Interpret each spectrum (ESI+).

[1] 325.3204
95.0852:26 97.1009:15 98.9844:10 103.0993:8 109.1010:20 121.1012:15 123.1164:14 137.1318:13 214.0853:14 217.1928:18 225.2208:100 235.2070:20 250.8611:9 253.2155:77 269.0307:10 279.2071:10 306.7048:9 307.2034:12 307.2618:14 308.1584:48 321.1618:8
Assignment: Small ions: 137.1318 C10H17+, 123.1164 C9H15+, 121.1012 C9H13+, 109.1010 C8H13+, 97.1009 C7H13+, 95.0852 C7H11+. RT = 18.9 min

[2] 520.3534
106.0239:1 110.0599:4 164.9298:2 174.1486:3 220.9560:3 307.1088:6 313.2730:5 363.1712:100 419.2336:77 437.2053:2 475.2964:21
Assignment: Tentatively bis(2,4-ditert-butylphenyl) ethyl phosphate, CCOP(=O)(Oc1ccc(C(C)(C)C)cc1C(C)(C)C)Oc1ccc(C(C)(C)C)cc1C(C)(C)C (C30H47O4P, [M+NH4]+). RT = 18.9 min.
Chance of each structure for C30H47O4P [M+NH4]+: 0.62 bis(2,4-ditert-butylphenyl) ethyl phosphate, CCOP(=O)(Oc1ccc(C(C)(C)C)cc1C(C)(C)C)Oc1ccc(C(C)(C)C)cc1C(C)(C)C; 0.38 not listed
Peak assignments: 475.2964 C28H44O4P+; 419.2336 C24H36O4P+; 363.1712 C20H28O4P+; 307.1088 C16H20O4P+

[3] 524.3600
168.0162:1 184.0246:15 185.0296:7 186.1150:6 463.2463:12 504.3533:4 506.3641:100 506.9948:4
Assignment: Ion formula probably C26H53NO7P+. What was isolated is the M+2 isotope of that ion. RT = 18.8 min

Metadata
Organism or sample type: Mus musculus
Instrument: LTQ Orbitrap Velos
Preparation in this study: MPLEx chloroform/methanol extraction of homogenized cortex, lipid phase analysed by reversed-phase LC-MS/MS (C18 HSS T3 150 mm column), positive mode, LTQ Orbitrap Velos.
Material: brain cortex
Treatment: mock (PBS)
Extract: MPLEx chloroform/methanol, lipid phase
Strain: C57BL/6J
Method: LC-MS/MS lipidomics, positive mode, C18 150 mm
Time: 1 days
Study: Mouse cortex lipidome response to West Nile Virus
Tags: omics, lipidomics, WNV
MassIVE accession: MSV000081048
